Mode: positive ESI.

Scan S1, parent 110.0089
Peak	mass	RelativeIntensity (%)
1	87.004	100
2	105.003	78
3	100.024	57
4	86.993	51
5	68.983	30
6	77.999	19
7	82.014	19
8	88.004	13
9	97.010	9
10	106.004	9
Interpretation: Reads as magnesium adduct ion (MgC3H4NO2+). RT 1.5 min.

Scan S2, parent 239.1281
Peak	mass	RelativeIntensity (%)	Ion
1	105.034	100	C7H5O+
2	163.076	73	C10H11O2+ (C3H8O2 lost)
3	149.060	69	C9H9O2+ (C4H10O2 lost)
4	59.050	37	C3H7O+
5	101.060	25	C5H9O2+
6	60.081	14
7	164.079	10
8	73.029	9	C3H5O2+
9	181.050	8	C9H9O4+ (C4H10 lost)
10	106.037	8
Interpretation: C13H19O4+; most likely C13H18O4 as [M+H]+. No structure assigned. RT 1.5 min.

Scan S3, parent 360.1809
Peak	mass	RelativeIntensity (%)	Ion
1	163.076	100	C10H11O2+
2	105.034	32	C7H5O+
3	164.079	10
Interpretation: [M+NH4]+ of C20H22O5; best candidate, uncertain: Di(propylene glycol) dibenzoate, CC(COCC(C)OC(=O)c1ccccc1)OC(=O)c1ccccc1. Class: Benzene and substituted derivatives. RT 1.5 min.
Candidates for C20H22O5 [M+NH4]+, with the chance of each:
Di(propylene glycol) dibenzoate, CC(COCC(C)OC(=O)c1ccccc1)OC(=O)c1ccccc1, p=63%
2-(2-benzoyloxypropoxy)propyl benzoate, CC(COC(=O)c1ccccc1)OCC(C)OC(=O)c1ccccc1, p=14%
2-(1-benzoyloxypropan-2-yloxy)propyl benzoate, CC(COC(=O)c1ccccc1)OC(C)COC(=O)c1ccccc1, p=6%
3-(3-benzoyloxypropoxy)propyl benzoate, O=C(OCCCOCCCOC(=O)c1ccccc1)c1ccccc1, p=4%
not listed, p=13%

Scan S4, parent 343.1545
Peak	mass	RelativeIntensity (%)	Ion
1	163.076	100	C10H11O2+
2	105.034	72	C7H5O+
3	164.079	10
4	106.037	7
Interpretation: [M+H]+ of C20H22O5; best candidate, uncertain: Di(propylene glycol) dibenzoate, CC(COCC(C)OC(=O)c1ccccc1)OC(=O)c1ccccc1. Class: Benzene and substituted derivatives. RT 1.5 min.
Candidates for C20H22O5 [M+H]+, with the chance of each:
Di(propylene glycol) dibenzoate, CC(COCC(C)OC(=O)c1ccccc1)OC(=O)c1ccccc1, p=61%
2-(2-benzoyloxypropoxy)propyl benzoate, CC(COC(=O)c1ccccc1)OCC(C)OC(=O)c1ccccc1, p=11%
3-(3-benzoyloxypropoxy)propyl benzoate, O=C(OCCCOCCCOC(=O)c1ccccc1)c1ccccc1, p=10%
2-(1-benzoyloxypropan-2-yloxy)propyl benzoate, CC(COC(=O)c1ccccc1)OC(C)COC(=O)c1ccccc1, p=9%
not listed, p=9%

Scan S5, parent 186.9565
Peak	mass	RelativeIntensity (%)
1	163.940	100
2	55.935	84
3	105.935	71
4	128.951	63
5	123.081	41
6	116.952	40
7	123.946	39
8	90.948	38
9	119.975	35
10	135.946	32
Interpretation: Likely inorganic or metal-containing ion. RT 1.5 min.

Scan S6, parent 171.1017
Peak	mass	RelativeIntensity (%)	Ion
1	87.044	100	C4H7O2+ (C5H8O lost)
2	115.039	51	C5H7O3+ (C4H8 lost)
3	148.977	32
4	130.967	31
5	149.962	17
6	100.112	14
7	90.948	13
8	149.941	12
9	95.086	11	C7H11+ (C2H4O3 lost)
10	125.961	11
Interpretation: Best ion formula, uncertain: C9H15O3+. RT 1.6 min.

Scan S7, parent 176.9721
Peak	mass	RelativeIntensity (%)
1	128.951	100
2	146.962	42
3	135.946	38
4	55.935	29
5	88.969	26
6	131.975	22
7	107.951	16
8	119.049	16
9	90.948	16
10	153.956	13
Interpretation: Likely inorganic or metal-containing ion. RT 1.5 min.

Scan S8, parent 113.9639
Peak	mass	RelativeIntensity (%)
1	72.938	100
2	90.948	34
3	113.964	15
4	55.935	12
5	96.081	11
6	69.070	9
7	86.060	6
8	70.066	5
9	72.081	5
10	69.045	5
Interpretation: Reads as iron adduct ion (FeC2H4NO+). RT 1.5 min.

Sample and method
Organism: Mus musculus
MS platform: Q Exactive
Preparation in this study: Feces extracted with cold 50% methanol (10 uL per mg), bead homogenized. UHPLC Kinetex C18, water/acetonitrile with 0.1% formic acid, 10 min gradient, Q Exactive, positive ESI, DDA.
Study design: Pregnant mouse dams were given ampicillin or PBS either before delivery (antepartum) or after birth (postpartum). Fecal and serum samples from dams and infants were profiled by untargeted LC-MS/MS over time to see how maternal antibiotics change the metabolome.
Material: serum
Method: C18 positive mode DDA Q Exactive
Project: Maternal Infant Mouse Antibiotics
